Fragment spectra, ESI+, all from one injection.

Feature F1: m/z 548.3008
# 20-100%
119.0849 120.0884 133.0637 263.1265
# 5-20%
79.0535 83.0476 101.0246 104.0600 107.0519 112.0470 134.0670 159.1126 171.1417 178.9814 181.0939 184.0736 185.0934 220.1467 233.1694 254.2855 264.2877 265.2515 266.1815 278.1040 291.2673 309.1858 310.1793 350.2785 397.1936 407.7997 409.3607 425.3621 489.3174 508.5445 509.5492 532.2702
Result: Fragments with one fitting formula: 119.0849 C9H11+, 79.0535 C6H7+. No formula scored well. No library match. It comes off at 8.6 min.

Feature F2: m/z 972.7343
# 20-100%
333.2722 405.2944 630.6202 [C42H80NO2+] 631.6220 648.6338 649.6331 954.7207 [C54H100NO12+ (loss of H2O)] 956.7390
# 5-20%
235.0123 264.2648 329.1771 [C23H23NO+•] 332.1447 [C25H18N+] 335.2416 [C17H35O6+] 335.2939 [C22H39O2+] 339.3015 351.2313 [C24H31O2+] 351.3021 [C26H39+] 375.2915 [C27H37N+•] 378.3083 464.4417 526.4661 548.3022 [C26H46NO11+] 630.2550 632.6677 [C43H86NO+] 637.2974 648.6885 650.6279 659.2779 660.2870 673.5877 810.6198 [C47H86O10+•] 955.7233 968.6916 969.3910 969.6783 972.7267 [C54H102NO13+ precursor]
Result: Probably Hex2Cer 42:2;O2, C54H101NO13, as [M+H]+. Estimated probability 0.82. It comes off at 8.8 min.

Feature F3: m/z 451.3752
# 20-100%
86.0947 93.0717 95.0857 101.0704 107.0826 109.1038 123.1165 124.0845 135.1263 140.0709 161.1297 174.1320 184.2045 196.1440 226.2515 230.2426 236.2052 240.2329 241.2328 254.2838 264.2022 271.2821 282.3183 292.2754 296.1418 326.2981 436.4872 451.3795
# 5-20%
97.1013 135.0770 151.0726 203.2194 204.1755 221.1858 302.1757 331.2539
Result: Fragments with one fitting formula: 140.0709 C7H10NO2+, 123.1165 C9H15+, 101.0704 C4H9N2O+, 97.1013 C7H13+, 95.0857 C7H11+. No formula scored well. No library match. It comes off at 10.0 min.

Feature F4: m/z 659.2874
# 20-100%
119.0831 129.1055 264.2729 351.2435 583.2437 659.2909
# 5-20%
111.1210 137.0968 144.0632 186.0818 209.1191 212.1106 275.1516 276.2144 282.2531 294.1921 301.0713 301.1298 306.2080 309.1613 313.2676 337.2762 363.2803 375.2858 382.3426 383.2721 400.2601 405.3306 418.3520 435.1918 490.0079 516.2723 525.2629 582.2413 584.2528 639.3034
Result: Precursor loses C2H5NO2 to 584.2528. Fragments with one fitting formula: 137.0968 C9H13O+. No formula scored well. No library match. It comes off at 8.6 min.

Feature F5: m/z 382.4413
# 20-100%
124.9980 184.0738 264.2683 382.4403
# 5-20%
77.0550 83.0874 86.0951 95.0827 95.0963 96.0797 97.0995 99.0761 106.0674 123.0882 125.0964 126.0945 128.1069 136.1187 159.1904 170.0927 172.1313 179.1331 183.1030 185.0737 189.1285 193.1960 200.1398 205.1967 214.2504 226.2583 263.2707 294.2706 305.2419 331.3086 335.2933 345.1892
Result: Fragments with one fitting formula: 125.0964 C8H13O+. No formula scored well. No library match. It comes off at 9.9 min.

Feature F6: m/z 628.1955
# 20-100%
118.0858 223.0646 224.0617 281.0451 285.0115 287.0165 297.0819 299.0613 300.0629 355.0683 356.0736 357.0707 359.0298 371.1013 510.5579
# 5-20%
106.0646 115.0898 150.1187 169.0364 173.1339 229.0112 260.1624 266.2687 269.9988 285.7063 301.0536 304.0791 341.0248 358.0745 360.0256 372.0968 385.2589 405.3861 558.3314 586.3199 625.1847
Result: Likely siloxane background ion. This scan alone may not settle the call. Estimated probability 0.93. It comes off at 9.7 min.

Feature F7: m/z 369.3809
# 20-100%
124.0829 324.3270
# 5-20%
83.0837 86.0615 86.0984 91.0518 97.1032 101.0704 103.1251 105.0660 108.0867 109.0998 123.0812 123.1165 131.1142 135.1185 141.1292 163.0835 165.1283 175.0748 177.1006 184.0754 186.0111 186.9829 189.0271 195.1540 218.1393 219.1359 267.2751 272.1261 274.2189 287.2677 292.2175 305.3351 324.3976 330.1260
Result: Fragments with one fitting formula: 165.1283 C11H17O+, 123.1165 C9H15+, 123.0812 C8H11O+, 101.0704 C4H9N2O+. No formula scored well. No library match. It comes off at 8.1 min.

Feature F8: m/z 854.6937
# 20-100%
184.0734 [C5H15NO4P+] 854.7018 [C50H97NO7P+ precursor]
# 5-20%
86.0948 104.1066 [C5H14NO+] 137.0595 [C8H9O2+] 140.0710 [C7H10NO2+] 198.1956 204.0868 227.2016 [C14H27O2+] 292.2687 292.2950 295.1303 [C12H24O6P+] 305.9783 306.9736 329.2420 384.3810 [C24H50NO2+] 395.3516 [C25H47O3+] 494.5616 508.5551 512.5705 522.5926 533.3802 577.5101 578.5361 579.5322 [C37H71O4+] 592.5798 658.6484 [C44H84NO2+] 659.6528 670.5963 671.7318 676.6931 [C45H90NO2+] 677.6671 795.6140 838.7258 839.7087 852.6809
Result: Tentative composition C50H97NO7P+. This scan alone may not settle the call. Estimated probability 0.72. It comes off at 9.5 min.

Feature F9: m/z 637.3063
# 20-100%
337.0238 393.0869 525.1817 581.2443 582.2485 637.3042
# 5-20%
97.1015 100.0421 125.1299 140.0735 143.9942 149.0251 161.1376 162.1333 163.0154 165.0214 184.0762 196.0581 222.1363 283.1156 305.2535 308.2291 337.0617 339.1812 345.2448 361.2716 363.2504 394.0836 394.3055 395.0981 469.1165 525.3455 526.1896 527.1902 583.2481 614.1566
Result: Precursor loses C4H8 to 581.2443. Fragments with one fitting formula: 97.1015 C7H13+. No formula scored well. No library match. It comes off at 8.2 min.

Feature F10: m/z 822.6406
# 20-100%
184.0728 [C5H15NO4P+] 185.0754 822.6395 [C48H89NO7P+ precursor]
# 5-20%
104.1049 111.1146 143.0794 143.9772 164.0115 [C4H7NO4P+] 170.0822 186.0755 199.1398 202.1299 203.1259 204.1159 205.1412 282.0158 331.1310 483.5305 494.5699 523.3600 523.5618 524.5657 536.5746 [C36H74NO+] 566.2363 818.6819 819.0128 819.6924 820.6990
# 0-5%
86.0947 199.0995 201.1082 538.5250 560.3485 630.4446 [C34H65NO7P+] 633.5579 [C37H78O5P+] 778.6158
Result: Probably PC O-40:5, C48H88NO7P, as [M+H]+. Estimated probability 0.81. It comes off at 9.9 min.

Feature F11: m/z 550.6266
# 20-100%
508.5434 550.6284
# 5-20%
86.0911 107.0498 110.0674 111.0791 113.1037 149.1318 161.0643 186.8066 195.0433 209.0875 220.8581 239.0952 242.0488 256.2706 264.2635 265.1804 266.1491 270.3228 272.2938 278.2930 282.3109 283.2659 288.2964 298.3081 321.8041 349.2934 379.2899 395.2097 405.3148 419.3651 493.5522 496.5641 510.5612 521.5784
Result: Tentative composition C38H80N+. This scan alone may not settle the call. It comes off at 9.5 min.

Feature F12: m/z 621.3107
# 20-100%
223.0516 [C11H12O3P+] 264.2663 271.2036 [C19H27O+] 279.1128 297.1214 335.1766 [C19H28O3P+] 453.1230 [C21H27O7P2+] 509.1844 [C25H35O7P2+] 510.1902 565.2477 [C29H43O7P2+ (loss of C4H8)]
# 5-20%
117.0096 145.0621 147.1149 159.0798 [C11H11O+] 165.1615 175.0133 193.0447 215.1411 216.1444 224.0571 227.0434 241.0619 [C11H14O4P+] 243.1733 [C17H23O+] 252.2679 280.1201 [C15H21O3P+•] 321.0328 353.1856 [C19H30O4P+] 361.0961 [C15H23O6P2+] 397.0617 [C17H19O7P2+] 417.1564 [C19H31O6P2+] 433.1501 454.1265 509.0255 566.2471 618.5853 621.3072 [C33H51O7P2+ precursor]
Result: [M+H]+ of C33H50O7P2; a weak lead is CC(C)(C)c1ccc(OP2OCC3(CO2)COP(=O)(Oc2ccc(C(C)(C)C)cc2C(C)(C)C)OC3)c(C(C)(C)C)c1 or something close to it. Estimated probability 0.51. It comes off at 9.8 min.
Possible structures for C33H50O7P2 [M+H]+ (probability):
CC(C)(C)c1ccc(OP2OCC3(CO2)COP(=O)(Oc2ccc(C(C)(C)C)cc2C(C)(C)C)OC3)c(C(C)(C)C)c1: 0.35
other: 0.65

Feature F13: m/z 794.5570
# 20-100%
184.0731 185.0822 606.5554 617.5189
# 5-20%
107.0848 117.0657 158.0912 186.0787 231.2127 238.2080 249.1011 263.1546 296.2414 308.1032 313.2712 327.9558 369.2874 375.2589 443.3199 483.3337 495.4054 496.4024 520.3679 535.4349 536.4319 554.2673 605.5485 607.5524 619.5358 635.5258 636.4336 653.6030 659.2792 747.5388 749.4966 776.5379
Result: Fragments with one fitting formula: 117.0657 C4H9N2O2+, 107.0848 C8H11+. No formula scored well. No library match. It comes off at 8.6 min.

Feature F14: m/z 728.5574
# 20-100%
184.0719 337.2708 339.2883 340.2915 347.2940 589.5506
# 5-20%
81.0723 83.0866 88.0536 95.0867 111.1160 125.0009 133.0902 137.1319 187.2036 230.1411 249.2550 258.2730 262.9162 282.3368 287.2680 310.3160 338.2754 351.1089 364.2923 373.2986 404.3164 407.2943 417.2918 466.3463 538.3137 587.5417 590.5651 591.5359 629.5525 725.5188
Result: Composition C41H79NO7P+; not identified further. This scan alone may not settle the call. It comes off at 9.2 min.

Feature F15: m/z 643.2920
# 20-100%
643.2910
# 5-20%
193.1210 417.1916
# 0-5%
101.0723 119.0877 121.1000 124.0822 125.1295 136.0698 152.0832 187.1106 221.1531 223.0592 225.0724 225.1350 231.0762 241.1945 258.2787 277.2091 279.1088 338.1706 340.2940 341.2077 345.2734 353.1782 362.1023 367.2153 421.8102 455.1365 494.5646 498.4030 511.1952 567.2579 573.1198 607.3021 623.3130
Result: Tentative composition C33H50NaO7P2+. This ion alone may not settle the call. It comes off at 9.8 min.

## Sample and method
Study organism: Pseudomonas aeruginosa group
Mass spectrometer: maXis
Study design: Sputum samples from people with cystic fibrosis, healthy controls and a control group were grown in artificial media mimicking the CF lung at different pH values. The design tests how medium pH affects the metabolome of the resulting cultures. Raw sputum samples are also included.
Run details: setting: pH 5; material: sputum culture in artificial CF medium
Title: WinCF pH Experiments
Accession: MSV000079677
